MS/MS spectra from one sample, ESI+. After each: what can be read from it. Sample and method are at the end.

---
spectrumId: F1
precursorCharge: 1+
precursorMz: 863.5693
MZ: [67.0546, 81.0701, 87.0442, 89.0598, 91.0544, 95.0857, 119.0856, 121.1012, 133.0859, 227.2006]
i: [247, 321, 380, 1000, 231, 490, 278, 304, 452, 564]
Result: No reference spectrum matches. No confident formula. Small ions: 121.1012 C9H13+, 119.0856 C9H11+, 95.0857 C7H11+, 91.0544 C7H7+, 89.0598 C4H9O2+, 87.0442 C4H7O2+, 81.0701 C6H9+, 67.0546 C5H7+. Retention 9.0 min.

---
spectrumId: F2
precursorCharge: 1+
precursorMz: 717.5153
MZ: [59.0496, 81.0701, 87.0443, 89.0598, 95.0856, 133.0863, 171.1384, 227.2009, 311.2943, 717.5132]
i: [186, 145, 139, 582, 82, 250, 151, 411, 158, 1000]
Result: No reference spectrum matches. Tentative formulas, best first: C39H73O11+ (100% of fragment height). Small ions: 171.1384 C10H19O2+, 95.0856 C7H11+, 89.0598 C4H9O2+, 87.0443 C4H7O2+, 81.0701 C6H9+, 59.0496 C3H7O+. Retention 9.1 min.

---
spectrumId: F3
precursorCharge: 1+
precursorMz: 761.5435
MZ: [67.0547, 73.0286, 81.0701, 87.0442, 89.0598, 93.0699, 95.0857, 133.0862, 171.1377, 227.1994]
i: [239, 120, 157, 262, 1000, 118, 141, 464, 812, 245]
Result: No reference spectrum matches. No confident formula. Small ions: 171.1377 C10H19O2+, 95.0857 C7H11+, 93.0699 C7H9+, 89.0598 C4H9O2+, 87.0442 C4H7O2+, 81.0701 C6H9+, 73.0286 C3H5O2+, 67.0547 C5H7+. Retention 9.1 min.

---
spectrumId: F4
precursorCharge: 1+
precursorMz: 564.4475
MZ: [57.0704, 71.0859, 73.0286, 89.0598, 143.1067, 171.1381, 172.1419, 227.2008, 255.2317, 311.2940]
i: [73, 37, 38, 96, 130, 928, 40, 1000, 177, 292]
label: ["C4H9+", null, null, null, "C8H15O2+", "C10H19O2+", null, "C14H27O2+", "C16H31O2+", "C20H39O2+"]
Result: [M+NH4]+ of C30H58O8; a weak lead is CCCCCCCCCCCC(=O)OCCOCCOCCOCCOCCOC(=O)CCCCCCC or something close to it. Estimated probability 0.51. Retention 9.1 min.
Candidates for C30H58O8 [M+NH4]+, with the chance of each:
- CCCCCCCCCCCC(=O)OCCOCCOCCOCCOCCOC(=O)CCCCCCC (40%)
- CCCCCCCCCCCC(=O)OCCOCCOCCOCCOCCOC(=O)C(CC)CCCC (13%)
- CCCCCCCCCCCCCC(=O)OCCOCCOCCOCCOCCOC(=O)CCCCC (in silico) (4%)
- not listed (43%)

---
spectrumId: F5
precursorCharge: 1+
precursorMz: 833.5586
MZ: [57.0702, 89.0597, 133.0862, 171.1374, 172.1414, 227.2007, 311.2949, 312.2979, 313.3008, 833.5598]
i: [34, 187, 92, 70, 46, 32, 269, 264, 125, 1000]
label: ["C4H9+", "C4H9O2+", null, "C10H19O2+", null, "C14H27O2+", "C20H39O2+", null, null, "C42H82NaO14+ (precursor)"]
Result: [M+Na]+ of C42H82O14; a weak lead is CCCCCCCCCCCC(=O)OCCOCCOCCOCCOCCOCCOCCOCCOCCOCCOCCOC(=O)CCCCCCC or something close to it. Another ion of the same compound would help confirm this. Estimated probability 0.64. Retention 8.7 min.

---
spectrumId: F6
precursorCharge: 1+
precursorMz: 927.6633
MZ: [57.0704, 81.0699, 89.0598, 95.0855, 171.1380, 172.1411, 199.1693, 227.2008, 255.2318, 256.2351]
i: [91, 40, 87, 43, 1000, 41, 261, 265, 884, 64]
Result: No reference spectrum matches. No confident formula. Small ions: 171.1380 C10H19O2+, 89.0598 C4H9O2+, 57.0704 C4H9+. Retention 9.1 min.

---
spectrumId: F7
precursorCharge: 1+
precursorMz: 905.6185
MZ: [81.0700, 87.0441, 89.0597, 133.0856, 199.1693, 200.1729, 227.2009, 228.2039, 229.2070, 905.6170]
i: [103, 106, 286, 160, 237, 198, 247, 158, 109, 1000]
label: ["C6H9+", "C4H7O2+", "C4H9O2+", null, "C12H23O2+", null, "C14H27O2+", null, null, "C46H90NaO15+ (precursor)"]
Result: Ion C46H90NaO15+, likely [M+Na]+ of C46H90O15; structure open. Another ion of the same compound would help confirm this. Estimated probability 0.88. Retention 9.1 min.

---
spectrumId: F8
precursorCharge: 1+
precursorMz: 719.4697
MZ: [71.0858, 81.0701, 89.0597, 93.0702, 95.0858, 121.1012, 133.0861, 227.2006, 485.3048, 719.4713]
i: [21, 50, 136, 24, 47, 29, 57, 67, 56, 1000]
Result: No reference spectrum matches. No confident formula. Small ions: 121.1012 C9H13+, 95.0858 C7H11+, 93.0702 C7H9+, 89.0597 C4H9O2+, 81.0701 C6H9+, 71.0858 C5H11+. Retention 8.8 min.

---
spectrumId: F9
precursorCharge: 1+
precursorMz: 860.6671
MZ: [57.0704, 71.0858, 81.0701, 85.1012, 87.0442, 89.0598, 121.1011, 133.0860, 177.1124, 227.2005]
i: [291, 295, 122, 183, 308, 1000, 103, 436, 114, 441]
label: ["C4H9+", "C5H11+", "C6H9+", "C6H13+", "C4H7O2+", "C4H9O2+", "C9H13+", null, null, "C14H27O2+"]
Result: [M+NH4]+ of C44H90O14; a weak lead is CCCCCCCCCCCCCCCCCCOCCOCCOCCOCCOCCOCCOCCOCCOCCOCCOCCOCCOCCO or something close to it. Estimated probability 0.51. Retention 9.1 min.
Candidates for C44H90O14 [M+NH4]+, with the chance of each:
- CCCCCCCCCCCCCCCCCCOCCOCCOCCOCCOCCOCCOCCOCCOCCOCCOCCOCCOCCO (51%)
- not listed (49%)

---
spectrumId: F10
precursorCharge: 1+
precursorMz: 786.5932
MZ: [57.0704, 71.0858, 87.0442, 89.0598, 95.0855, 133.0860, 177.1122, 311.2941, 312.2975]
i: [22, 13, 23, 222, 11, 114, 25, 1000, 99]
label: [null, null, null, "C4H9O2+", null, null, null, "C20H39O2+", null]
Result: [M+NH4]+ of C40H80O13; a weak lead is CCCCCCCCCCCCCCCCCC(=O)OCCOCCOCCOCCOCCOCCOCCOCCOCCOCCOCCO or something close to it. Class: Fatty Acyls. Estimated probability 0.68. Retention 8.7 min.
Candidates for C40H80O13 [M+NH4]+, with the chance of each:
- CCCCCCCCCCCCCCCCCC(=O)OCCOCCOCCOCCOCCOCCOCCOCCOCCOCCOCCO (68%)
- not listed (32%)

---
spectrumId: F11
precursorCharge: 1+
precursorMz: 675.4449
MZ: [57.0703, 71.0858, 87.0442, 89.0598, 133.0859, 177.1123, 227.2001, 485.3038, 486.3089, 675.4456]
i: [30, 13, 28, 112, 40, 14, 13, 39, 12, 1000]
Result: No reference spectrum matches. No confident formula. Small ions: 89.0598 C4H9O2+, 87.0442 C4H7O2+, 71.0858 C5H11+, 57.0703 C4H9+. Retention 8.8 min.

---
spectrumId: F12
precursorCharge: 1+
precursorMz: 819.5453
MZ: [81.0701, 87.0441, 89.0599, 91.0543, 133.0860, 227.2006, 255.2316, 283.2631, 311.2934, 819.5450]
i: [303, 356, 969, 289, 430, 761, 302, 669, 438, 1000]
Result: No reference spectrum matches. No confident formula. Small ions: 91.0543 C7H7+, 89.0599 C4H9O2+, 87.0441 C4H7O2+, 81.0701 C6H9+. Retention 9.0 min.

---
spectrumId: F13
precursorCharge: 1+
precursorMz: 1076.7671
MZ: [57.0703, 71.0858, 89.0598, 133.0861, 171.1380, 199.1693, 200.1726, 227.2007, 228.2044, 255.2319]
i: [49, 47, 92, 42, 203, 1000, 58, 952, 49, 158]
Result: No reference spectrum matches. No confident formula. Small ions: 171.1380 C10H19O2+, 89.0598 C4H9O2+. Retention 9.0 min.

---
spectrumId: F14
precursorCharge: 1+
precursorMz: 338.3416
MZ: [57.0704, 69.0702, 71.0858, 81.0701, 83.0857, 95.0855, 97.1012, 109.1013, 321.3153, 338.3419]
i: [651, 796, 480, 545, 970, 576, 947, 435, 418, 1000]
label: ["C4H9+", "C5H9+", "C5H11+", "C6H9+", "C6H11+", "C7H11+", "C7H13+", "C8H13+", "C22H41O+ (loss of NH3)", "C22H44NO+ (precursor)"]
Result: Ion C22H44NO+, likely [M+H]+ of C22H43NO; structure open. Estimated probability 0.95. Retention 9.0 min.

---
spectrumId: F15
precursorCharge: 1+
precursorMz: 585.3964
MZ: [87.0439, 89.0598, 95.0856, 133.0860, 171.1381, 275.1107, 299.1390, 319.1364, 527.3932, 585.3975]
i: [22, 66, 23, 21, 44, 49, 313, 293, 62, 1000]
label: ["C4H7O2+", "C4H9O2+", "C7H11+", null, "C10H19O2+", "C10H20NaO7+", null, "C12H24NaO8+", null, "C30H58NaO9+ (precursor)"]
Result: Composition C30H58NaO9+; not identified further. Estimated probability 0.99. Retention 8.8 min.

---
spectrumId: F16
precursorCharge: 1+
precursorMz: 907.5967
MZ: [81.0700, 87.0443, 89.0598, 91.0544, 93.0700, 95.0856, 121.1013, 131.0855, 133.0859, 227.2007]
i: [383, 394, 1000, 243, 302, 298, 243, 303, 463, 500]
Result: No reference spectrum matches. No confident formula. Small ions: 131.0855 C10H11+, 121.1013 C9H13+, 95.0856 C7H11+, 93.0700 C7H9+, 91.0544 C7H7+, 89.0598 C4H9O2+, 87.0443 C4H7O2+, 81.0700 C6H9+. Retention 9.0 min.

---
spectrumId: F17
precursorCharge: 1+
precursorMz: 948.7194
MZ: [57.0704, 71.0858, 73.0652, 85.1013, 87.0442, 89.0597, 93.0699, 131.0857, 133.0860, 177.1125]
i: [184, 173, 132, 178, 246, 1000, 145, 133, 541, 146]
label: ["C4H9+", "C5H11+", "C4H9O+", "C6H13+", "C4H7O2+", "C4H9O2+", "C7H9+", "C10H11+", null, null]
Result: Ion C48H102NO16+, likely [M+NH4]+ of C48H98O16; structure open. This scan alone may not settle the call. Estimated probability 0.74. Retention 9.0 min.
Candidates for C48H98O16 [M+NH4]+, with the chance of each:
- CCCCCCCCCCCCCCCCCCOCCOCCOCCOCCOCCOCCOCCOCCOCCOCCOCCOCCOCCOCCOCCO (35%)
- not listed (65%)

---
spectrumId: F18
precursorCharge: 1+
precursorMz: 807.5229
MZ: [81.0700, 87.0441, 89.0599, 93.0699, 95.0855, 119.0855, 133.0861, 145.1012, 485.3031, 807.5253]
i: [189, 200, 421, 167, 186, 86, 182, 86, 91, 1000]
label: ["C6H9+", "C4H7O2+", "C4H9O2+", "C7H9+", "C7H11+", "C9H11+", null, "C11H13+", null, "C40H80KO13+ (precursor)"]
Result: Best ion formula, uncertain: C40H80KO13+. Another ion of the same compound would help confirm this. Estimated probability 0.77. Retention 8.7 min.

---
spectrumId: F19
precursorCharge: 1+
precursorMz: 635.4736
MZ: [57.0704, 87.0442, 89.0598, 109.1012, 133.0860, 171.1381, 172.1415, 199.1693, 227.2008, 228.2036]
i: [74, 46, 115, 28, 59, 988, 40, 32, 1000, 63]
label: ["C4H9+", "C4H7O2+", null, null, null, "C10H19O2+", null, null, "C14H27O2+", null]
Result: Best ion formula, uncertain: C34H67O10+. Estimated probability 0.61. Retention 8.9 min.
Candidates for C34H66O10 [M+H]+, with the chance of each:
- CCCCCCCCCCCC(=O)OCCOCCOCCOCCOCCOCCOCCOC(=O)CCCCCCC (44%)
- not listed (56%)

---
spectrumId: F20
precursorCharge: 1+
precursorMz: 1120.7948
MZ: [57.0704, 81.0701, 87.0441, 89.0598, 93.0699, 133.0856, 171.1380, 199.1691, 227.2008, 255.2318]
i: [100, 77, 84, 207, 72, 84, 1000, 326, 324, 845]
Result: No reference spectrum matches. No confident formula. Small ions: 171.1380 C10H19O2+, 93.0699 C7H9+, 89.0598 C4H9O2+, 87.0441 C4H7O2+, 81.0701 C6H9+, 57.0704 C4H9+. Retention 9.0 min.

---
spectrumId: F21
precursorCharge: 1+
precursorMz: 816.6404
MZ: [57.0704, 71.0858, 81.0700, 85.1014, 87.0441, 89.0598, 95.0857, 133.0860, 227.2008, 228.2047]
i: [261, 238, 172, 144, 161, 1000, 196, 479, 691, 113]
label: ["C4H9+", "C5H11+", "C6H9+", "C6H13+", "C4H7O2+", "C4H9O2+", "C7H11+", null, "C14H27O2+", null]
Result: Ion C42H90NO13+, likely [M+NH4]+ of C42H86O13; structure open. Estimated probability 0.75. Retention 9.1 min.
Candidates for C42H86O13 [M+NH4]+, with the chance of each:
- CCCCCCCCCCCCCCCCCCOCCOCCOCCOCCOCCOCCOCCOCCOCCOCCOCCOCCO (17%)
- not listed (83%)

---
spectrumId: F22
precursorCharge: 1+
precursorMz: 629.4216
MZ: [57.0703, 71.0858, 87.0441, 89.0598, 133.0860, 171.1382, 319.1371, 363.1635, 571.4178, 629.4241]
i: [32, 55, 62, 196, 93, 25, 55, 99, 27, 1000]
label: ["C4H9+", "C5H11+", "C4H7O2+", "C4H9O2+", null, "C10H19O2+", "C12H24NaO8+", "C14H28NaO9+", "C30H60NaO8+ (loss of C2H2O2)", "C32H62NaO10+ (precursor)"]
Result: Ion C32H62NaO10+, likely [M+Na]+ of C32H62O10; structure open. Class: Carboxylic acids and derivatives. This scan alone may not settle the call. Estimated probability 0.88. Retention 8.8 min.
Candidates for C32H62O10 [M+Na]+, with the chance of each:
- CCCCCCCCCCCCCCCCCC(=O)OCCOCCOCCOCCOCCOCCOCC(=O)O (41%)
- not listed (59%)

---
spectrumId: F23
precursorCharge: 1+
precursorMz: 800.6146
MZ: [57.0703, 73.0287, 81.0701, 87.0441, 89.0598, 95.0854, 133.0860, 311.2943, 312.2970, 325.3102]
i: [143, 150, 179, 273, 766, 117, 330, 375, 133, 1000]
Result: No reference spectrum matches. No confident formula. Small ions: 95.0854 C7H11+, 89.0598 C4H9O2+, 87.0441 C4H7O2+, 81.0701 C6H9+, 73.0287 C3H5O2+, 57.0703 C4H9+. Retention 9.0 min.

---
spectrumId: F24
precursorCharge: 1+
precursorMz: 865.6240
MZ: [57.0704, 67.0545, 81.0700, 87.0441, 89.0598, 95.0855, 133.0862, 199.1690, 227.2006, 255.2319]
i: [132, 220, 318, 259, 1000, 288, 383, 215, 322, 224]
label: ["C4H9+", "C5H7+", "C6H9+", "C4H7O2+", "C4H9O2+", "C7H11+", null, "C12H23O2+", "C14H27O2+", "C16H31O2+"]
Result: Ion C44H90NaO14+, likely [M+Na]+ of C44H90O14; structure open. Class: Organooxygen compounds. Another ion of the same compound would help confirm this. Estimated probability 0.70. Retention 9.1 min.

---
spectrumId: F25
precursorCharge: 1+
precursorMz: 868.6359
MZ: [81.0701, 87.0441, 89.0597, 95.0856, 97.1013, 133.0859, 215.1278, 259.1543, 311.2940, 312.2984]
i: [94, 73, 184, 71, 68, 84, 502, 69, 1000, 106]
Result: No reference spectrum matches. No confident formula. Small ions: 97.1013 C7H13+, 95.0856 C7H11+, 89.0597 C4H9O2+, 87.0441 C4H7O2+, 81.0701 C6H9+. Retention 9.1 min.

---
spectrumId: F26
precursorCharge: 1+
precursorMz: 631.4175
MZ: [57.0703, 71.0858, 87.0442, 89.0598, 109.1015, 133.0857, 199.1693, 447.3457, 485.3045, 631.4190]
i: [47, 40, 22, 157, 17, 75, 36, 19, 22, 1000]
label: ["C4H9+", "C5H11+", "C4H7O2+", null, "C8H13+", null, "C12H23O2+", null, null, "C32H64KO9+ (precursor)"]
Result: Ion C32H64KO9+, likely [M+K]+ of C32H64O9; structure open. Another ion of the same compound would help confirm this. Estimated probability 0.72. Retention 8.9 min.

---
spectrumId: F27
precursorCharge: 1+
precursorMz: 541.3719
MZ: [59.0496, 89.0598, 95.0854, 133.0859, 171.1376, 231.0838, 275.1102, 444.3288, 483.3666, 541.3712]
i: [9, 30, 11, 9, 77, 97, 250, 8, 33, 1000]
label: [null, null, "C7H11+", null, "C10H19O2+", "C8H16NaO6+", "C10H20NaO7+", null, null, "C28H54NaO8+ (precursor)"]
Result: Likely CCCCCCCCCCCCCCCCCC(=O)OCCOCCOCCOCCOCC(=O)O or a close isomer (C28H54O8, [M+Na]+). Class: Carboxylic acids and derivatives. Estimated probability 0.73. Retention 8.8 min.
Candidates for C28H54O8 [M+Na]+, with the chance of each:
- CCCCCCCCCCCCCCCCCC(=O)OCCOCCOCCOCCOCC(=O)O (73%)
- not listed (27%)

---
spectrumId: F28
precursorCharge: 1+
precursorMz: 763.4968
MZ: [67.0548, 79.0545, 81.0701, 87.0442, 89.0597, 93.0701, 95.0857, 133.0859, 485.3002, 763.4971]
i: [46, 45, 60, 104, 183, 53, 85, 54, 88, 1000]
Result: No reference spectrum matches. No confident formula. Small ions: 95.0857 C7H11+, 93.0701 C7H9+, 89.0597 C4H9O2+, 87.0442 C4H7O2+, 81.0701 C6H9+, 79.0545 C6H7+, 67.0548 C5H7+. Retention 8.8 min.

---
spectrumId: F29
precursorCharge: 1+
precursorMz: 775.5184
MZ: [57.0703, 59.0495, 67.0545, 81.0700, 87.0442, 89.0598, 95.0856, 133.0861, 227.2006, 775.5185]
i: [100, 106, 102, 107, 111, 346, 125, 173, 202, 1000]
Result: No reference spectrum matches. No confident formula. Small ions: 95.0856 C7H11+, 89.0598 C4H9O2+, 87.0442 C4H7O2+, 81.0700 C6H9+, 67.0545 C5H7+, 59.0495 C3H7O+, 57.0703 C4H9+. Retention 9.0 min.

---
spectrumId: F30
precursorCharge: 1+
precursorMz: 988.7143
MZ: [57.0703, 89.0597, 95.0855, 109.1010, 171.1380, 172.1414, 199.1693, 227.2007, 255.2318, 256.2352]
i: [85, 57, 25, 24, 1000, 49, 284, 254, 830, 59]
label: ["C4H9+", "C4H9O2+", null, null, "C10H19O2+", null, "C12H23O2+", "C14H27O2+", "C16H31O2+", null]
Result: Best ion formula, uncertain: C50H102NO17+. Estimated probability 0.68. Retention 9.1 min.
Candidates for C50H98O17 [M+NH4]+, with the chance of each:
- CCCCCCCCCCCCCC(=O)OCCOCCOCCOCCOCCOCCOCCOCCOCCOCCOCCOCCOCCOCCOC(=O)CCCCCCC (in silico) (17%)
- not listed (83%)

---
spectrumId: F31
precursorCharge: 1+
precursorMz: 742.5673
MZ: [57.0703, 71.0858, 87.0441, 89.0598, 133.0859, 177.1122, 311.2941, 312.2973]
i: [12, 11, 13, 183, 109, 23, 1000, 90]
label: [null, null, null, "C4H9O2+", null, null, "C20H39O2+", null]
Result: [M+NH4]+ of C38H76O12; a weak lead is CCCCCCCCCCCCCCCCCC(=O)OCCOCCOCCOCCOCCOCCOCCOCCOCCOCCO or something close to it. Class: Fatty Acyls. Estimated probability 0.69. Retention 8.8 min.
Candidates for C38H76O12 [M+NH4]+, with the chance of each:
- CCCCCCCCCCCCCCCCCC(=O)OCCOCCOCCOCCOCCOCCOCCOCCOCCOCCO (69%)
- not listed (31%)

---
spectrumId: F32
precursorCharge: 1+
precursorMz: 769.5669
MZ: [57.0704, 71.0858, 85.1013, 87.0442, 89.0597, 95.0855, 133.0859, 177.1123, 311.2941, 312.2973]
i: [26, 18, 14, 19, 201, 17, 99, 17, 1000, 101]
label: [null, null, null, null, "C4H9O2+", null, null, null, "C20H39O2+", null]
Result: [M+H]+ of C40H80O13; a weak lead is CCCCCCCCCCCCCCCCCC(=O)OCCOCCOCCOCCOCCOCCOCCOCCOCCOCCOCCO or something close to it. Estimated probability 0.67. Retention 8.7 min.
Candidates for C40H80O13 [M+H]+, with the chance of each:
- CCCCCCCCCCCCCCCCCC(=O)OCCOCCOCCOCCOCCOCCOCCOCCOCCOCCOCCO (67%)
- not listed (33%)

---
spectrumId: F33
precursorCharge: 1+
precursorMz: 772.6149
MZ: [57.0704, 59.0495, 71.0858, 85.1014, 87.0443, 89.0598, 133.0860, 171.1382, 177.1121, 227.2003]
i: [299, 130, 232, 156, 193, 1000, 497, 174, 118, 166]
label: ["C4H9+", "C3H7O+", "C5H11+", "C6H13+", "C4H7O2+", "C4H9O2+", null, "C10H19O2+", null, "C14H27O2+"]
Result: [M+NH4]+ of C40H82O12; a weak lead is CCCCCCCCCCCCCCCCCCOCCOCCOCCOCCOCCOCCOCCOCCOCCOCCOCCO or something close to it. Class: Organooxygen compounds. Estimated probability 0.56. Retention 9.1 min.
Candidates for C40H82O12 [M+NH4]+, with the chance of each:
- CCCCCCCCCCCCCCCCCCOCCOCCOCCOCCOCCOCCOCCOCCOCCOCCOCCO (56%)
- not listed (44%)

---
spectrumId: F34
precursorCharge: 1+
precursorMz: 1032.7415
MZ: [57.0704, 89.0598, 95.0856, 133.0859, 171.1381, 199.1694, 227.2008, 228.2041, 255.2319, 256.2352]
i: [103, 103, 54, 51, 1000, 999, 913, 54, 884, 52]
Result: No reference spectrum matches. No confident formula. Small ions: 171.1381 C10H19O2+, 95.0856 C7H11+, 89.0598 C4H9O2+, 57.0704 C4H9+. Retention 9.0 min.

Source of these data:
Species: Homo sapiens
Instrument: Q Exactive
Preparation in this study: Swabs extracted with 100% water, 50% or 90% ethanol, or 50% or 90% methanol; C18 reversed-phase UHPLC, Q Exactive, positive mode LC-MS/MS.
Run details: extract: 90% ethanol; swab type: S1; method: C18 RP-UHPLC Q Exactive positive; material: feces
Data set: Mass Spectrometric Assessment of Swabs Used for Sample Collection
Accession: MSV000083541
